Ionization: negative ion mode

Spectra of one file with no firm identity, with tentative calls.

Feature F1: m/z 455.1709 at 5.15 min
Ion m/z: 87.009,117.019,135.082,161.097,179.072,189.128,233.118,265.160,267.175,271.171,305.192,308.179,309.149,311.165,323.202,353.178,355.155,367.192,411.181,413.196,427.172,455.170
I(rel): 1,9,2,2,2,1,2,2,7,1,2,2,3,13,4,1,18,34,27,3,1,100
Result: Likely Dehydroaustinol, C=C1C2(C=CC(=O)OC2(C)C)CCC2(C)C13OC14C(=O)OC(C)(C(=C)C12C(=O)OC4C)C3O or a close isomer (C25H28O8, [M-H]-). Likely class: Furopyrans. Estimated probability 0.82.
Peaks:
  87.009 C3H3O3-
  117.019 C4H5O4-
  135.082 C9H11O-
  161.097 C11H13O-
  179.072 C10H11O3-
  189.128 C13H17O-
  233.118 C14H17O3-
  265.160 C19H21O-
  267.175 C19H23O-
  305.192 C22H25O-
  309.149 C20H21O3-
  311.165 C20H23O3-
  323.202 C22H27O2-
  355.155 C21H23O5-
  367.192 C23H27O4-
  411.181 C24H27O6-
  455.170 C25H27O8- (precursor)
Structure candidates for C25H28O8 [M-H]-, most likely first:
  Dehydroaustinol, C=C1C2(C=CC(=O)OC2(C)C)CCC2(C)C13OC14C(=O)OC(C)(C(=C)C12C(=O)OC4C)C3O, p=29%
  Brasilianoid I, C=C1C2(C)OC(=O)C3(O)C(C)OC(=O)C13C1(C)CCC3(C=CC(=O)OC3(C)C)C(C)=C1C2=O, p=10%
  other, p=61%

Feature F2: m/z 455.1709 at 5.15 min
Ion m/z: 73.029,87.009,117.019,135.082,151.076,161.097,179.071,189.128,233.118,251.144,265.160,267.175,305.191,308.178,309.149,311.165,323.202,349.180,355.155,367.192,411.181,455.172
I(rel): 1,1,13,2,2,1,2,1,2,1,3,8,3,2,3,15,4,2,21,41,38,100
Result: Likely Dehydroaustinol, C=C1C2(C=CC(=O)OC2(C)C)CCC2(C)C13OC14C(=O)OC(C)(C(=C)C12C(=O)OC4C)C3O or a close isomer (C25H28O8, [M-H]-). Estimated probability 0.82.
Peaks:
  117.019 C4H5O4-
  135.082 C9H11O-
  179.071 C10H11O3-
  233.118 C14H17O3-
  265.160 C19H21O-
  267.175 C19H23O-
  305.191 C22H25O-
  309.149 C20H21O3-
  311.165 C20H23O3-
  323.202 C22H27O2-
  355.155 C21H23O5-
  367.192 C23H27O4-
  411.181 C24H27O6-
  455.172 C25H27O8- (precursor)
Structure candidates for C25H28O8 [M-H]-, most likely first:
  Dehydroaustinol, C=C1C2(C=CC(=O)OC2(C)C)CCC2(C)C13OC14C(=O)OC(C)(C(=C)C12C(=O)OC4C)C3O, p=29%
  Brasilianoid I, C=C1C2(C)OC(=O)C3(O)C(C)OC(=O)C13C1(C)CCC3(C=CC(=O)OC3(C)C)C(C)=C1C2=O, p=10%
  other, p=61%

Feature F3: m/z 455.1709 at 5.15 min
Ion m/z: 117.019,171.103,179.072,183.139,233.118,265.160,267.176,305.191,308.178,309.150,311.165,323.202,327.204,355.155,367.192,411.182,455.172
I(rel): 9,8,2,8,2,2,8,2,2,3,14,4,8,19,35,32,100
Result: Likely Dehydroaustinol, C=C1C2(C=CC(=O)OC2(C)C)CCC2(C)C13OC14C(=O)OC(C)(C(=C)C12C(=O)OC4C)C3O or a close isomer (C25H28O8, [M-H]-). Estimated probability 0.81.
Peaks:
  117.019 C4H5O4-
  171.103 C9H15O3-
  179.072 C10H11O3-
  183.139 C11H19O2-
  233.118 C14H17O3-
  265.160 C19H21O-
  267.176 C19H23O-
  305.191 C22H25O-
  309.150 C20H21O3-
  311.165 C20H23O3-
  323.202 C22H27O2-
  355.155 C21H23O5-
  367.192 C23H27O4-
  411.182 C24H27O6-
  455.172 C25H27O8- (precursor)
Structure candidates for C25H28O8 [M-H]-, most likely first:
  Dehydroaustinol, C=C1C2(C=CC(=O)OC2(C)C)CCC2(C)C13OC14C(=O)OC(C)(C(=C)C12C(=O)OC4C)C3O, p=28%
  Brasilianoid I, C=C1C2(C)OC(=O)C3(O)C(C)OC(=O)C13C1(C)CCC3(C=CC(=O)OC3(C)C)C(C)=C1C2=O, p=10%
  other, p=62%

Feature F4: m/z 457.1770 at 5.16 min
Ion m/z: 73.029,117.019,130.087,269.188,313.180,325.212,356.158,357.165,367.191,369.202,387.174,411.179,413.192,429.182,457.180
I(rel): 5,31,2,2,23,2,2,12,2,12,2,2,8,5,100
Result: Ion formula probably C25H27O8-. What was isolated is the M+2 isotope of that ion.

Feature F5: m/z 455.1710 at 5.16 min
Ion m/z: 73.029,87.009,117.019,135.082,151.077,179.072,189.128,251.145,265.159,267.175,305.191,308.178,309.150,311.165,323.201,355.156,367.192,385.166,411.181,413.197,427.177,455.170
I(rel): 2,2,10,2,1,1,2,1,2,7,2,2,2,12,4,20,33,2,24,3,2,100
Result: Likely Dehydroaustinol, C=C1C2(C=CC(=O)OC2(C)C)CCC2(C)C13OC14C(=O)OC(C)(C(=C)C12C(=O)OC4C)C3O or a close isomer (C25H28O8, [M-H]-). Likely class: Furopyrans. Estimated probability 0.82.
Peaks:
  73.029 C3H5O2-
  87.009 C3H3O3-
  117.019 C4H5O4-
  135.082 C9H11O-
  151.077 C9H11O2-
  179.072 C10H11O3-
  189.128 C13H17O-
  251.145 C18H19O-
  265.159 C19H21O-
  267.175 C19H23O-
  305.191 C22H25O-
  309.150 C20H21O3-
  311.165 C20H23O3-
  323.201 C22H27O2-
  355.156 C21H23O5-
  367.192 C23H27O4-
  385.166 C22H25O6-
  411.181 C24H27O6-
  427.177 C24H27O7-
  455.170 C25H27O8- (precursor)
Structure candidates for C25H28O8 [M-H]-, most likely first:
  Dehydroaustinol, C=C1C2(C=CC(=O)OC2(C)C)CCC2(C)C13OC14C(=O)OC(C)(C(=C)C12C(=O)OC4C)C3O, p=29%
  Brasilianoid I, C=C1C2(C)OC(=O)C3(O)C(C)OC(=O)C13C1(C)CCC3(C=CC(=O)OC3(C)C)C(C)=C1C2=O, p=10%
  other, p=61%

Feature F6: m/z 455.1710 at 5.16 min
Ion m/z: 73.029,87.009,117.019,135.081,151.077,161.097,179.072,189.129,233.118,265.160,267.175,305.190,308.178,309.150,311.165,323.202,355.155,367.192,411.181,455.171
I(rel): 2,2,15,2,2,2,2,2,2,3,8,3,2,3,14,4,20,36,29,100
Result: Likely Dehydroaustinol, C=C1C2(C=CC(=O)OC2(C)C)CCC2(C)C13OC14C(=O)OC(C)(C(=C)C12C(=O)OC4C)C3O or a close isomer (C25H28O8, [M-H]-). Estimated probability 0.82.
Peaks:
  73.029 C3H5O2-
  87.009 C3H3O3-
  117.019 C4H5O4-
  135.081 C9H11O-
  151.077 C9H11O2-
  161.097 C11H13O-
  179.072 C10H11O3-
  189.129 C13H17O-
  233.118 C14H17O3-
  265.160 C19H21O-
  267.175 C19H23O-
  309.150 C20H21O3-
  311.165 C20H23O3-
  323.202 C22H27O2-
  355.155 C21H23O5-
  367.192 C23H27O4-
  411.181 C24H27O6-
  455.171 C25H27O8- (precursor)
Structure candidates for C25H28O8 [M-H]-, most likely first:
  Dehydroaustinol, C=C1C2(C=CC(=O)OC2(C)C)CCC2(C)C13OC14C(=O)OC(C)(C(=C)C12C(=O)OC4C)C3O, p=29%
  Brasilianoid I, C=C1C2(C)OC(=O)C3(O)C(C)OC(=O)C13C1(C)CCC3(C=CC(=O)OC3(C)C)C(C)=C1C2=O, p=10%
  other, p=61%

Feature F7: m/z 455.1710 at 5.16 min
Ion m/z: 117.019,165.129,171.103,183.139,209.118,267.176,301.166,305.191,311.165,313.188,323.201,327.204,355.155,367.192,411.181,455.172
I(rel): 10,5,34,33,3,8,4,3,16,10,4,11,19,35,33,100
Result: Likely Dehydroaustinol, C=C1C2(C=CC(=O)OC2(C)C)CCC2(C)C13OC14C(=O)OC(C)(C(=C)C12C(=O)OC4C)C3O or a close isomer (C25H28O8, [M-H]-). Likely class: Furopyrans. Estimated probability 0.78.
Peaks:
  117.019 C4H5O4-
  165.129 C11H17O-
  171.103 C9H15O3-
  183.139 C11H19O2-
  209.118 C12H17O3-
  267.176 C19H23O-
  305.191 C22H25O-
  311.165 C20H23O3-
  323.201 C22H27O2-
  355.155 C21H23O5-
  367.192 C23H27O4-
  411.181 C24H27O6-
  455.172 C25H27O8- (precursor)
Structure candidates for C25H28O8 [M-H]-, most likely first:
  Dehydroaustinol, C=C1C2(C=CC(=O)OC2(C)C)CCC2(C)C13OC14C(=O)OC(C)(C(=C)C12C(=O)OC4C)C3O, p=19%
  Brasilianoid I, C=C1C2(C)OC(=O)C3(O)C(C)OC(=O)C13C1(C)CCC3(C=CC(=O)OC3(C)C)C(C)=C1C2=O, p=7%
  other, p=74%

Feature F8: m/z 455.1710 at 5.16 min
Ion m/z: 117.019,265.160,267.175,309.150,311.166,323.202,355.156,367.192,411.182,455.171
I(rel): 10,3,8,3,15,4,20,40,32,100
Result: Likely Dehydroaustinol, C=C1C2(C=CC(=O)OC2(C)C)CCC2(C)C13OC14C(=O)OC(C)(C(=C)C12C(=O)OC4C)C3O or a close isomer (C25H28O8, [M-H]-). Estimated probability 0.82.
Peaks:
  117.019 C4H5O4-
  265.160 C19H21O-
  267.175 C19H23O-
  309.150 C20H21O3-
  311.166 C20H23O3-
  323.202 C22H27O2-
  355.156 C21H23O5-
  367.192 C23H27O4-
  411.182 C24H27O6-
  455.171 C25H27O8- (precursor)
Structure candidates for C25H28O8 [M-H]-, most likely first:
  Dehydroaustinol, C=C1C2(C=CC(=O)OC2(C)C)CCC2(C)C13OC14C(=O)OC(C)(C(=C)C12C(=O)OC4C)C3O, p=29%
  Brasilianoid I, C=C1C2(C)OC(=O)C3(O)C(C)OC(=O)C13C1(C)CCC3(C=CC(=O)OC3(C)C)C(C)=C1C2=O, p=10%
  other, p=61%

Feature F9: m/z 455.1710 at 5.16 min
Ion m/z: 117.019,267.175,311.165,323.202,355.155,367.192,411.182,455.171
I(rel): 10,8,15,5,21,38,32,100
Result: Likely Dehydroaustinol, C=C1C2(C=CC(=O)OC2(C)C)CCC2(C)C13OC14C(=O)OC(C)(C(=C)C12C(=O)OC4C)C3O or a close isomer (C25H28O8, [M-H]-). Likely class: Furopyrans. Estimated probability 0.82.
Peaks:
  117.019 C4H5O4-
  267.175 C19H23O-
  311.165 C20H23O3-
  323.202 C22H27O2-
  355.155 C21H23O5-
  367.192 C23H27O4-
  411.182 C24H27O6-
  455.171 C25H27O8- (precursor)
Structure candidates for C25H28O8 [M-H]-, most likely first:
  Dehydroaustinol, C=C1C2(C=CC(=O)OC2(C)C)CCC2(C)C13OC14C(=O)OC(C)(C(=C)C12C(=O)OC4C)C3O, p=29%
  Brasilianoid I, C=C1C2(C)OC(=O)C3(O)C(C)OC(=O)C13C1(C)CCC3(C=CC(=O)OC3(C)C)C(C)=C1C2=O, p=10%
  other, p=61%

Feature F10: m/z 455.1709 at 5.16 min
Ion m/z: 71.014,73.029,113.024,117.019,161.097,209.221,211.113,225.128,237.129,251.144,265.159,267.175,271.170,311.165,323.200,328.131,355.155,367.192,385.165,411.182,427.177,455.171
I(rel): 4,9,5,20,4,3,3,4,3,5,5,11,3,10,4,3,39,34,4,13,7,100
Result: Likely Dehydroaustinol, C=C1C2(C=CC(=O)OC2(C)C)CCC2(C)C13OC14C(=O)OC(C)(C(=C)C12C(=O)OC4C)C3O or a close isomer (C25H28O8, [M-H]-). Estimated probability 0.76.
Peaks:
  71.014 C3H3O2-
  73.029 C3H5O2-
  113.024 C5H5O3-
  117.019 C4H5O4-
  161.097 C11H13O-
  211.113 C15H15O-
  225.128 C16H17O-
  237.129 C17H17O-
  251.144 C18H19O-
  265.159 C19H21O-
  267.175 C19H23O-
  271.170 C18H23O2-
  311.165 C20H23O3-
  355.155 C21H23O5-
  367.192 C23H27O4-
  385.165 C22H25O6-
  411.182 C24H27O6-
  427.177 C24H27O7-
  455.171 C25H27O8- (precursor)
Structure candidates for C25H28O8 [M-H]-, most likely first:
  Dehydroaustinol, C=C1C2(C=CC(=O)OC2(C)C)CCC2(C)C13OC14C(=O)OC(C)(C(=C)C12C(=O)OC4C)C3O, p=14%
  Brasilianoid I, C=C1C2(C)OC(=O)C3(O)C(C)OC(=O)C13C1(C)CCC3(C=CC(=O)OC3(C)C)C(C)=C1C2=O, p=4%
  other, p=82%

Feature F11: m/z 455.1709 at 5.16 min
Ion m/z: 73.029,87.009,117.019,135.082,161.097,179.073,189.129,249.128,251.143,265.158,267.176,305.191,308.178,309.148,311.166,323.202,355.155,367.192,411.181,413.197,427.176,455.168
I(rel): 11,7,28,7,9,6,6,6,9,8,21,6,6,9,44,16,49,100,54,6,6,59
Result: Mass differences fit CO2 to 411.181. Candidate ion formulas, none certain: C25H27O8- (score 0.89, explains 79%). The first would be C25H28O8 as [M-H]-. If C25H27O8-: fragment formulas: 427.176 C24H27O7-, 411.181 C24H27O6-, 367.192 C23H27O4-, 355.155 C21H23O5-, 323.202 C22H27O2-, 311.166 C20H23O3-, 305.191 C22H25O-, 267.176 C19H23O-, 249.128 C18H17O-, 189.129 C13H17O-, 161.097 C11H13O-, 135.082 C9H11O-, 117.019 C4H5O4-, 87.009 C3H3O3-, 73.029 C3H5O2-. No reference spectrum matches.

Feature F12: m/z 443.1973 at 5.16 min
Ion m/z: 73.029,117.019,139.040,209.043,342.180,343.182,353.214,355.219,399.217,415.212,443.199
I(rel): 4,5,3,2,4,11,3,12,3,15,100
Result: Small ions: 117.019 C4H5O4-, 73.029 C3H5O2-. No confident formula. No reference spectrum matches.

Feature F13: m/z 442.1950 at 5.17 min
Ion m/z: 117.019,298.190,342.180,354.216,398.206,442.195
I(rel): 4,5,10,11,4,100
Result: Ion formula C25H29O7-; adduct and structure open. What was isolated is the M+1 isotope of that ion.

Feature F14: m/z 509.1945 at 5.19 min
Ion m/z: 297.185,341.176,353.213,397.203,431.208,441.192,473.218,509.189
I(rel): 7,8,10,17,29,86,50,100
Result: Mass differences fit HCl to 473.218. Candidate ion formulas, none certain: C26H34ClO8- (score 0.12, explains 92%). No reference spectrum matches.

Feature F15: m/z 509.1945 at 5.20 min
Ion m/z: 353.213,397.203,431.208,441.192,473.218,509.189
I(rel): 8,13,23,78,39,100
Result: Mass differences fit HCl to 473.218. Candidate ion formulas, none certain: C26H34ClO8- (score 0.11, explains 100%). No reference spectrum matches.

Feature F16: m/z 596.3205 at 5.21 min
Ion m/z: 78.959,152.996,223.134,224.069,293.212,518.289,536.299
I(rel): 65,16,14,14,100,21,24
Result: A weak lead: LPC 18:2;O2, C26H50NO9P, [M+HCOO]-. Estimated probability 0.51.
Peaks:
  78.959 O3P-
  152.996 C3H6O5P-
  223.134 C13H19O3-
  224.069 C7H15NO5P-
  293.212 C18H29O3-
  518.289 C25H45NO8P-
  536.299 C25H47NO9P-

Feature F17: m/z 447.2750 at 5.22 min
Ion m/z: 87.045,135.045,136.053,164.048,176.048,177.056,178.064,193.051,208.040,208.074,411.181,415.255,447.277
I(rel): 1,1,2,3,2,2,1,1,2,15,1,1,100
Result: [M-H]- of C26H40O6; best candidate, uncertain: COC(=O)C1=C(C)C(C)(CC=C(C)CCC=C(C)CCC(O)C(C)(C)O)C(=O)C(C)=C1O. Estimated probability 0.51.
Peaks:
  87.045 C4H7O2-
  135.045 C8H7O2-
  136.053 C8H8O2-•
  164.048 C9H8O3-•
  176.048 C10H8O3-•
  177.056 C10H9O3-
  193.051 C10H9O4-
  208.074 C11H12O4-•
  447.277 C26H39O6- (precursor)
Structure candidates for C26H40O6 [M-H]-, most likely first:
  COC(=O)C1=C(C)C(C)(CC=C(C)CCC=C(C)CCC(O)C(C)(C)O)C(=O)C(C)=C1O, p=51%
  COC(=O)C1=C(C)C(C)(CC=C(C)CCC2C(C)(O)CCC(O)C2(C)C)C(=O)C(C)=C1O, p=7%
  other, p=42%

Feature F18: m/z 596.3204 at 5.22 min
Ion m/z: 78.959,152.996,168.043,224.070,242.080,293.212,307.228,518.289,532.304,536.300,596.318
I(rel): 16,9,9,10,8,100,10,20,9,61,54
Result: A weak lead: LPC 18:2;O2, C26H50NO9P, [M+HCOO]-. Estimated probability 0.76.
Peaks:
  78.959 O3P-
  152.996 C3H6O5P-
  168.043 C4H11NO4P-
  224.070 C7H15NO5P-
  242.080 C7H17NO6P-
  293.212 C18H29O3-
  307.228 C19H31O3-
  518.289 C25H45NO8P-
  532.304 C26H47NO8P-
  536.300 C25H47NO9P-
  596.318 C27H51NO11P- (precursor)

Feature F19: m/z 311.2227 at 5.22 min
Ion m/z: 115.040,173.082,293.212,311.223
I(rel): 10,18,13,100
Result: Probably FA 18:2;O2, C18H32O4, as [M-H]-. Estimated probability 0.70.
Peaks:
  115.040 C5H7O3-
  173.082 C8H13O4-
  293.212 C18H29O3-
  311.223 C18H31O4- (precursor)

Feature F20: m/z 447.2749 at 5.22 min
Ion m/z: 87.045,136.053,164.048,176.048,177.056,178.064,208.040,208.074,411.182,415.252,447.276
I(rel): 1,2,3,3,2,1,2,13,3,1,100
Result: [M-H]- of C26H40O6; best candidate, uncertain: COC(=O)C1=C(C)C(C)(CC=C(C)CCC=C(C)CCC(O)C(C)(C)O)C(=O)C(C)=C1O. Estimated probability 0.51.
Peaks:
  87.045 C4H7O2-
  136.053 C8H8O2-•
  164.048 C9H8O3-•
  176.048 C10H8O3-•
  177.056 C10H9O3-
  208.074 C11H12O4-•
  447.276 C26H39O6- (precursor)
Structure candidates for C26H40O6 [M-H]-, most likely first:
  COC(=O)C1=C(C)C(C)(CC=C(C)CCC=C(C)CCC(O)C(C)(C)O)C(=O)C(C)=C1O, p=51%
  COC(=O)C1=C(C)C(C)(CC=C(C)CCC2C(C)(O)CCC(O)C2(C)C)C(=O)C(C)=C1O, p=7%
  other, p=42%

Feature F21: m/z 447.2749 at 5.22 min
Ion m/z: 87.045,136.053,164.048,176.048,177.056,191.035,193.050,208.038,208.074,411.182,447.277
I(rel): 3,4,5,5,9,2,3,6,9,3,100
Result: [M-H]- of C26H40O6; best candidate, uncertain: COC(=O)C1=C(C)C(C)(CC=C(C)CCC=C(C)CCC(O)C(C)(C)O)C(=O)C(C)=C1O. Estimated probability 0.50.
Peaks:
  87.045 C4H7O2-
  136.053 C8H8O2-•
  164.048 C9H8O3-•
  176.048 C10H8O3-•
  177.056 C10H9O3-
  191.035 C10H7O4-
  193.050 C10H9O4-
  208.038 C10H8O5-•
  208.074 C11H12O4-•
  447.277 C26H39O6- (precursor)
Structure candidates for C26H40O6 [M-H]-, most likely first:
  COC(=O)C1=C(C)C(C)(CC=C(C)CCC=C(C)CCC(O)C(C)(C)O)C(=O)C(C)=C1O, p=50%
  COC(=O)C1=C(C)C(C)(CC=C(C)CCC2C(C)(O)CCC(O)C2(C)C)C(=O)C(C)=C1O, p=7%
  other, p=43%

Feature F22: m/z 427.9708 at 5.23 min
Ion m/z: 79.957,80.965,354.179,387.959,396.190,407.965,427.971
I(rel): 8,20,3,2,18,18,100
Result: Reads as inorganic or metal-containing ion. Estimated probability 0.80.
